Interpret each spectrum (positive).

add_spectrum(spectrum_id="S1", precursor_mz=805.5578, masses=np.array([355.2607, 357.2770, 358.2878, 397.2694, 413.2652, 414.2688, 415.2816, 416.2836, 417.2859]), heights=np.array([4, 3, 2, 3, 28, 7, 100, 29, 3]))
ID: Ion formula probably C48H78NaO8+. Class: Steroids and steroid derivatives. Confidence 0.64. tR 7.7 min.
Structure candidates for C48H78O8 [M+Na]+, most likely first: CC(CCC(=O)OC1CCC2(C)C(C1)CC(O)C1C2CC(O)C2(C)C(C(C)CCC(=O)O)CCC12)C1CCC2C3CCC4CC(O)CCC4(C)C3CC(O)C12C 0.13 | CC(CCC(=O)OC1CCC2(C)C(C1)CC(O)C1C2CC(O)C2(C)C(C(C)CCC(=O)O)CCC12)C1CCC2C3C(O)CC4CC(O)CCC4(C)C3CCC12C 0.11 | not listed 0.76

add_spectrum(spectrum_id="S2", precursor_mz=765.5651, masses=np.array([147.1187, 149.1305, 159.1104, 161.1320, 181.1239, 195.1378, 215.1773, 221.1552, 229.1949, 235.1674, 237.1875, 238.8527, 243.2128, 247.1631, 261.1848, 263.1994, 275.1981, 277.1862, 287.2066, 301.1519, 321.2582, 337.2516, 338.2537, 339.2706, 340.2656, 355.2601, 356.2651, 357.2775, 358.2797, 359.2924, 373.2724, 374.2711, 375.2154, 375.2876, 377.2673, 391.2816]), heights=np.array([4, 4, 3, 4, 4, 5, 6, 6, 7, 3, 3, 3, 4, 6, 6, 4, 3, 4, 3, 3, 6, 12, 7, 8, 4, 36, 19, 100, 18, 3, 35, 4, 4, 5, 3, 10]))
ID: C48H77O7+; most likely C48H76O7 as [M+H]+. No structure assigned. Confidence 0.73. tR 7.8 min.
Structure candidates, most likely first: CC(CCC(=O)OC1CCC2(C)C(C1)CC(O)C1C2CCC2(C)C(C(C)CCC(=O)O)CCC12)C1CCC2C3C(=O)CC4CC(O)CCC4(C)C3CCC12C as [M+H]+ 0.26 | CC(CCC(=O)O)C1CCC2C3C(O)CC4CC(OC(=O)CCC(C)C5CCC6C7C(O)CC8CC(O)CCC8(C)C7CC(O)C56C)CCC4(C)C3CCC12C as [M+H-H2O]+ 0.09 | CC(CCC(=O)OC1CCC2(C)C(CCC3C2CC(O)C2(C)C(C(C)CCC(=O)O)CCC32)C1)C1CCC2C3CCC4CC(O)CCC4(C)C3CC(=O)C12C as [M+H]+ 0.04 | CC(CCC(=O)O)C1CCC2C3C(O)CC4CC(OC(=O)CCC(C)C5CCC6C7CCC8CC(O)CCC8(C)C7CC(=O)C56C)CCC4(C)C3CCC12C as [M+H]+ (in silico) 0.03 | not listed 0.58
Peak assignments: 161.1320: C12H17+ | 195.1378: C12H19O2+ | 215.1773: C16H23+ | 229.1949: C17H25+ | 261.1848: C17H25O2+ | 263.1994: C17H27O2+ | 337.2516: C24H33O+ | 355.2601: C24H35O2+ | 357.2775: C24H37O2+ | 373.2724: C24H37O3+ | 375.2154: C22H31O5+ | 375.2876: C24H39O3+ | 391.2816: C24H39O4+

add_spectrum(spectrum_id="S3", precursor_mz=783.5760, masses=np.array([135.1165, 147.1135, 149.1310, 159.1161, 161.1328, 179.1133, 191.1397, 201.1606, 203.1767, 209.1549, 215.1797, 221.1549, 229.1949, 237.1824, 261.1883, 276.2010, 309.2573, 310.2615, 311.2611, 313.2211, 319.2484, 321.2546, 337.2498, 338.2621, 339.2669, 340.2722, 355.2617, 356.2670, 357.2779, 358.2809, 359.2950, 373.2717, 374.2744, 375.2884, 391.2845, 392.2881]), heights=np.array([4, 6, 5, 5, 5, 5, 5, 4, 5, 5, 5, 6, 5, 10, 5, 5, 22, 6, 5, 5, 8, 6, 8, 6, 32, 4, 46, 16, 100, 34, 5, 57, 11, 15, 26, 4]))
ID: [M+H]+ of C48H78O8; a weak lead is CC(CCC(=O)O)C1CCC2C3C(O)CC4CC(OC(=O)CCC(C)C5CCC6C7C(O)CC8CC(O)CCC8(C)C7CC(O)C56C)CCC4(C)C3CCC12C or something close to it. Confidence 0.51. tR 7.8 min.
Structure candidates for C48H78O8 [M+H]+, most likely first: CC(CCC(=O)O)C1CCC2C3C(O)CC4CC(OC(=O)CCC(C)C5CCC6C7C(O)CC8CC(O)CCC8(C)C7CC(O)C56C)CCC4(C)C3CCC12C 0.25 | CC(CCC(=O)OC1CCC2(C)C(C1)CC(O)C1C2CC(O)C2(C)C(C(C)CCC(=O)O)CCC12)C1CCC2C3CCC4CC(O)CCC4(C)C3CC(O)C12C 0.10 | CC(CCC(=O)OC1CCC2(C)C(C1)CC(O)C1C2CC(O)C2(C)C(C(C)CCC(=O)O)CCC12)C1CCC2C3C(O)CC4CC(O)CCC4(C)C3CCC12C 0.07 | not listed 0.58
Peak assignments: 135.1165: C10H15+ | 149.1310: C11H17+ | 159.1161: C12H15+ | 229.1949: C17H25+ | 237.1824: C15H25O2+ | 309.2573: C23H33+ | 321.2546: C24H33+ | 337.2498: C24H33O+ | 339.2669: C24H35O+ | 355.2617: C24H35O2+ | 357.2779: C24H37O2+ | 373.2717: C24H37O3+ | 375.2884: C24H39O3+ | 391.2845: C24H39O4+

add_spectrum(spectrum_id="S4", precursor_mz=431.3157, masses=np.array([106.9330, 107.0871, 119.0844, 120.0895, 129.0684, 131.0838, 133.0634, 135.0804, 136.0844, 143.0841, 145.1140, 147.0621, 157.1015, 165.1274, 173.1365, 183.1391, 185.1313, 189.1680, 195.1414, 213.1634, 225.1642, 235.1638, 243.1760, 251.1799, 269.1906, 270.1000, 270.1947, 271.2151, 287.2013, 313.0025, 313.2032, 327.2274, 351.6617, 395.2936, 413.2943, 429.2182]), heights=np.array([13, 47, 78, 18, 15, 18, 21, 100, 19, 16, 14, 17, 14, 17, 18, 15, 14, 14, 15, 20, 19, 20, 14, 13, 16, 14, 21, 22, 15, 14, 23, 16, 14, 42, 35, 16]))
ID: Ion formula probably C27H43O4+. tR 8.0 min.

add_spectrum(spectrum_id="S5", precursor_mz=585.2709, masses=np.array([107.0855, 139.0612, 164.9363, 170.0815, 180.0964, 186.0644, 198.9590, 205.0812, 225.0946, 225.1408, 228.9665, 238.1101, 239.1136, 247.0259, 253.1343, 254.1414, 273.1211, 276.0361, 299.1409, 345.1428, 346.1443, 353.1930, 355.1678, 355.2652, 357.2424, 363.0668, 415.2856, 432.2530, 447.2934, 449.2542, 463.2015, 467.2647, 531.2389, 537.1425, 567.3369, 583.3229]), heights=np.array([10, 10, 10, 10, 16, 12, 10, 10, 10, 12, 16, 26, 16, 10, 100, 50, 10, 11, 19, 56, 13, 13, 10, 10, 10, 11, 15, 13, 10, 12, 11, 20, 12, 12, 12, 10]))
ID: Ion formula probably C33H37N4O6+. Class: Tetrapyrroles and derivatives. Confidence 0.67. tR 8.2 min.
Peak assignments: 107.0855: C8H11+ | 139.0612: C5H7N4O+ | 180.0964: C5H14N3O4+ | 186.0644: C10H8N3O+ | 205.0812: C7H13N2O5+ | 238.1101: C15H14N2O+• | 254.1414: C16H18N2O+• | 273.1211: C15H17N2O3+ | 276.0361: C12H8N2O6+• | 299.1409: C22H19O+ | 345.1428: C18H21N2O5+ | 355.1678: C25H23O2+ | 463.2015: C30H27N2O3+ | 531.2389: C33H31N4O3+ (3 H2O lost)

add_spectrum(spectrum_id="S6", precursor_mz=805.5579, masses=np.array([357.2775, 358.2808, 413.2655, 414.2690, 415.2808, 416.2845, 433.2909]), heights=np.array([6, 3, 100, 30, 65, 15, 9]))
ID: [M+Na]+ of C48H78O8; a weak lead is CC(CCC(=O)O)C1CCC2C3C(O)CC4CC(OC(=O)CCC(C)C5CCC6C7C(O)CC8CC(O)CCC8(C)C7CC(O)C56C)CCC4(C)C3CCC12C or something close to it. Another ion of the same compound would help confirm this. Confidence 0.51. tR 8.4 min.
Peak assignments: 357.2775: C24H37O2+

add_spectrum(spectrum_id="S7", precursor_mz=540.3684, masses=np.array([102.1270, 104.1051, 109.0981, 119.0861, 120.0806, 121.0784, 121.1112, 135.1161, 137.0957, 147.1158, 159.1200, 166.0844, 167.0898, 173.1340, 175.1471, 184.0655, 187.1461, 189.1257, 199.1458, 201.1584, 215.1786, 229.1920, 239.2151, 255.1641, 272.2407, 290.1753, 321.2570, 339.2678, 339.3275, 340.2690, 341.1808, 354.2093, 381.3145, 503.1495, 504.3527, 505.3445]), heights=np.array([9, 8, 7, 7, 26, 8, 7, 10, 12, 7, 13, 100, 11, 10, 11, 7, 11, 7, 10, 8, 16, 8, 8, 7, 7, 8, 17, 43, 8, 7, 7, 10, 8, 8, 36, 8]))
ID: [M+H]+ of C33H49NO5; probably Phe-DCA, CC(CCC(=O)NC(Cc1ccccc1)C(=O)O)C1CCC2C3CCC4CC(O)CCC4(C)C3CC(O)C12C or a near isomer. Class: Steroids and steroid derivatives. Confidence 0.84. tR 8.9 min.
Structure candidates for C33H49NO5 [M+H]+, most likely first: Phenylalanine conjugated chenodeoxycholic acid, CC(CCC(=O)NC(Cc1ccccc1)C(=O)O)C1CCC2C3C(O)CC4CC(O)CCC4(C)C3CCC12C 0.18 | Phe-DCA, CC(CCC(=O)NC(Cc1ccccc1)C(=O)O)C1CCC2C3CCC4CC(O)CCC4(C)C3CC(O)C12C 0.08 | not listed 0.74
Peak assignments: 102.1270: C6H16N+ | 120.0806: C8H10N+ | 135.1161: C10H15+ | 137.0957: C9H13O+ | 147.1158: C11H15+ | 166.0844: C9H12NO2+ | 175.1471: C13H19+ | 187.1461: C14H19+ | 189.1257: C13H17O+ | 199.1458: C15H19+ | 215.1786: C16H23+ | 290.1753: C17H24NO3+ | 321.2570: C24H33+ | 339.2678: C24H35O+ | 381.3145: C27H41O+

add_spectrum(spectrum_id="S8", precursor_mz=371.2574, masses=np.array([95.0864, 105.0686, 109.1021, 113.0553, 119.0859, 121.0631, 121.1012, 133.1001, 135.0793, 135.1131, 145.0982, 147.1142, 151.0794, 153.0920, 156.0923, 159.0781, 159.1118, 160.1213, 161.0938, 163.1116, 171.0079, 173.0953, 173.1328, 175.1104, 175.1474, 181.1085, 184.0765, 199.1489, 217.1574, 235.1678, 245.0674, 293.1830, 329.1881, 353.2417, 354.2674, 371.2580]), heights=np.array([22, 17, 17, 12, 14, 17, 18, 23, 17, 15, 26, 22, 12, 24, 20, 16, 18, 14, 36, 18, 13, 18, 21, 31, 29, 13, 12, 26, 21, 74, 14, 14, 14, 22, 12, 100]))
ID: [M+H]+ of C24H34O3; best candidate, uncertain: CC(CCC(=O)O)C1CCC2C3=CC=C4CC(=O)CCC4(C)C3CCC21C. tR 9.1 min.

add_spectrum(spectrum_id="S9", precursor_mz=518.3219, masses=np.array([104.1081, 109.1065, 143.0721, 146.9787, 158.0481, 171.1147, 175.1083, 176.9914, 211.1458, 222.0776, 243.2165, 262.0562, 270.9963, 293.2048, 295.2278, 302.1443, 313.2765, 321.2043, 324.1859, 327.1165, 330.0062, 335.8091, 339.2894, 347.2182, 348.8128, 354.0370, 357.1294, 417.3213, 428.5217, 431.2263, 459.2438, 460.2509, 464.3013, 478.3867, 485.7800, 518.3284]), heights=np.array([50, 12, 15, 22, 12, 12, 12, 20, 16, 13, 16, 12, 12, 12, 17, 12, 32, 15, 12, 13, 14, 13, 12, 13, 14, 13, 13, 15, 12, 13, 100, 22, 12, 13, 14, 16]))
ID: Probably LPC 16:0, C24H50NO7P, as [M+Na]+. tR 9.2 min.

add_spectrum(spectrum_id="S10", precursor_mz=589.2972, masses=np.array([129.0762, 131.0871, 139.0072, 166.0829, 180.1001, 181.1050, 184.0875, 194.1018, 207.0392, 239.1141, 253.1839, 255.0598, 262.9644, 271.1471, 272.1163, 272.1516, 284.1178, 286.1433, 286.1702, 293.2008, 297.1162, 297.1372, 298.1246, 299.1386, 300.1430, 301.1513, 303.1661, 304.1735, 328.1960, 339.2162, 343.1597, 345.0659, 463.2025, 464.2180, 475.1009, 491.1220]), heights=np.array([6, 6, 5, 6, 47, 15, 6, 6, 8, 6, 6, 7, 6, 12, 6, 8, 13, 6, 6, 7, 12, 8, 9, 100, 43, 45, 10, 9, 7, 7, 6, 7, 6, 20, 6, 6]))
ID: Ion formula probably C33H41N4O6+. This scan alone may not settle the call. Confidence 0.60. tR 9.5 min.
Structure candidates for C33H40N4O6 [M+H]+, most likely first: CCC1=C(C)C(=Cc2[nH]c(Cc3[nH]c(C=C4NC(=O)C(C)=C4CC)c(C)c3CCC(=O)O)c(CCC(=O)O)c2C)NC1=O 0.21 | CCC1=C(C)C(Cc2[nH]c(Cc3[nH]c(CC4=NC(=O)C(C)=C4CC)c(C)c3CCC(=O)O)c(CCC(=O)O)c2C)=NC1=O 0.03 | not listed 0.76
Peak assignments: 129.0762: C4H9N4O+ | 180.1001: C10H14NO2+ | 194.1018: C7H16NO5+ | 207.0392: C9H7N2O4+ | 255.0598: C10H11N2O6+ | 271.1471: C21H19+ | 272.1163: C18H14N3+ | 286.1433: C17H20NO3+ | 293.2008: C20H25N2+ | 297.1162: C12H17N4O5+ | 297.1372: C21H17N2+ | 299.1386: C17H19N2O3+ | 301.1513: C17H21N2O3+ | 304.1735: C14H26NO6+ | 343.1597: C14H23N4O6+

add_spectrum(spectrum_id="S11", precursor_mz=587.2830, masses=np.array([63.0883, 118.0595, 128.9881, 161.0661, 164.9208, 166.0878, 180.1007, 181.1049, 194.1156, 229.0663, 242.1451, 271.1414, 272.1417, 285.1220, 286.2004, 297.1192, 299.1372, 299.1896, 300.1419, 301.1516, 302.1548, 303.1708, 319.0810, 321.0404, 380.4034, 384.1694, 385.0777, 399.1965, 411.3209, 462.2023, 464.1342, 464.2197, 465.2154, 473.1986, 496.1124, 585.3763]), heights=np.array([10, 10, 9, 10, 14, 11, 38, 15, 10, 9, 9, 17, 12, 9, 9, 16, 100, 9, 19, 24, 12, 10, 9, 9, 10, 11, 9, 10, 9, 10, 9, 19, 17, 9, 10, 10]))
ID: C33H39N4O6+; most likely C33H38N4O6 as [M+H]+. No structure assigned. Class: Tetrapyrroles and derivatives. This scan alone may not settle the call. Confidence 0.86. tR 9.6 min.
Structure candidates for C33H38N4O6 [M+H]+, most likely first: C=CC1=C(C)C(=Cc2[nH]c(Cc3[nH]c(CC4NC(=O)C(C)=C4C=C)c(C)c3CCC(=O)O)c(CCC(=O)O)c2C)NC1=O 0.30 | not listed 0.70
Peak assignments: 118.0595: C3H8N3O2+ | 161.0661: C4H9N4O3+ | 180.1007: C10H14NO2+ | 194.1156: C11H16NO2+ | 271.1414: C16H19N2O2+ | 272.1417: C20H18N+ | 285.1220: C16H17N2O3+ | 286.2004: C15H28NO4+ | 299.1372: C17H19N2O3+ | 299.1896: C10H27N4O6+ | 301.1516: C17H21N2O3+ | 319.0810: C17H11N4O3+ | 384.1694: C24H22N3O2+ | 385.0777: C22H13N2O5+ | 399.1965: C30H25N+• | 464.2197: C31H30NO3+ | 465.2154: C30H29N2O3+

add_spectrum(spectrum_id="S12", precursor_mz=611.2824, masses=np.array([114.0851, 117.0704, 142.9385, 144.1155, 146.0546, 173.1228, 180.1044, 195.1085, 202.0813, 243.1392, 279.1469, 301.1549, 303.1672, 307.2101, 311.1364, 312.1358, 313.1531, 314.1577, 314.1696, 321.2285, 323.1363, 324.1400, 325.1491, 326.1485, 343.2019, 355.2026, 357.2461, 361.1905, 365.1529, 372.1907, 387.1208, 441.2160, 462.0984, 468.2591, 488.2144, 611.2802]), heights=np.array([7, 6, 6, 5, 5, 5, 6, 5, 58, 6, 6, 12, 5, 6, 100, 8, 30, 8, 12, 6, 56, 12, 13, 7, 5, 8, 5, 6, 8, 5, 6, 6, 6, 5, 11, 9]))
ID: Ion formula probably C33H40N4NaO6+. Class: Tetrapyrroles and derivatives. Confidence 0.52. tR 9.7 min.
Structure candidates for C33H40N4O6 [M+Na]+, most likely first: CCC1=C(C)C(=Cc2[nH]c(Cc3[nH]c(C=C4NC(=O)C(C)=C4CC)c(C)c3CCC(=O)O)c(CCC(=O)O)c2C)NC1=O 0.30 | not listed 0.70
Peak assignments: 146.0546: C4H8N3O3+ | 202.0813: C7H12N3O4+ | 365.1529: C26H21O2+ | 387.1208: C24H19O5+ | 611.2802: C33H40N4NaO6+ precursor

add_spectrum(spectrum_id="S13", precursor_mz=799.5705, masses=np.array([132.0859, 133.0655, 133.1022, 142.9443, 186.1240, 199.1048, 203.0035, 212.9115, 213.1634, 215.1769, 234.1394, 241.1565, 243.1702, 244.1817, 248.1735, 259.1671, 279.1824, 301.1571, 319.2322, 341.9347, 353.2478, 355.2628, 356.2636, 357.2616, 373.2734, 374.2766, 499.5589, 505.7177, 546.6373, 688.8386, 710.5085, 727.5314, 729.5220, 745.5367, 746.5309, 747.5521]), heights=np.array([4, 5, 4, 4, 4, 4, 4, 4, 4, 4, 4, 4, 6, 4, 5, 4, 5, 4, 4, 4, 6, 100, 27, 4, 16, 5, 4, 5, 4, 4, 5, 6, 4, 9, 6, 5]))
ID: Ion formula probably C48H79O9+. Confidence 0.66. tR 9.7 min.
Structure candidates for C48H78O9 [M+H]+, most likely first: CC(CCC(=O)OC1CCC2(C)C(C1)CC(O)C1C2CC(O)C2(C)C(C(C)CCC(=O)O)CCC12)C1CCC2C3C(O)CC4CC(O)CCC4(C)C3CC(O)C12C 0.39 | not listed 0.61
Peak assignments: 215.1769: C16H23+ | 301.1571: C22H21O+ | 355.2628: C24H35O2+ | 373.2734: C24H37O3+ | 729.5220: C44H73O8+ (C4H6O lost) | 745.5367: C48H73O6+ (3 H2O lost)

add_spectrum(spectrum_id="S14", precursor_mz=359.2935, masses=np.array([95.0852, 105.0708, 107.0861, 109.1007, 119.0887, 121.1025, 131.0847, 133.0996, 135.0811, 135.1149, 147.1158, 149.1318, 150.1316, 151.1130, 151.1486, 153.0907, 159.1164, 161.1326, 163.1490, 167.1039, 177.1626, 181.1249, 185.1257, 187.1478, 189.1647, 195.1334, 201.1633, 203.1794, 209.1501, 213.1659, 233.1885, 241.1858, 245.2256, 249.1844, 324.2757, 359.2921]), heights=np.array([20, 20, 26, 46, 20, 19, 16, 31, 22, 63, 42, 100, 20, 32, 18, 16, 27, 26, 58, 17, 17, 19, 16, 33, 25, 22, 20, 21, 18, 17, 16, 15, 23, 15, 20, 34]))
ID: [M+H-H2O]+ of C24H40O3; a weak lead is Lithocholic acid, CC(CCC(=O)O)C1CCC2C3CCC4CC(O)CCC4(C)C3CCC12C or something close to it. tR 9.7 min.

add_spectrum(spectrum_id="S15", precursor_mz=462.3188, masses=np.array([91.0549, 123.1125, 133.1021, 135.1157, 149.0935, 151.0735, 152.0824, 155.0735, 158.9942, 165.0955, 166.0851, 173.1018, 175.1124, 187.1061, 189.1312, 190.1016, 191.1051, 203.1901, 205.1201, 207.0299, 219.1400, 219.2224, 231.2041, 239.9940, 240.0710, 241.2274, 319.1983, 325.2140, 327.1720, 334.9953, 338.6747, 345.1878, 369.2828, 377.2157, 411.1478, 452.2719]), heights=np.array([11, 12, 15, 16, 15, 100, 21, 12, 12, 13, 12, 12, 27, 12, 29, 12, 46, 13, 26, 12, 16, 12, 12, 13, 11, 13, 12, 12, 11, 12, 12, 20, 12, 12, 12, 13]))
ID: Ion formula probably C27H44NO5+. This scan alone may not settle the call. tR 9.8 min.

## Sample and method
The study covers: Homo sapiens, Rattus norvegicus
MS platform: maXis
Preparation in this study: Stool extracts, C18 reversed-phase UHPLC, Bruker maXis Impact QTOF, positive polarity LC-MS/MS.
Sample metadata: method: C18 RP-UHPLC, positive mode, Bruker maXis Impact; material: stool
Data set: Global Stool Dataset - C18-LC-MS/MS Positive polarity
Keywords: Stool
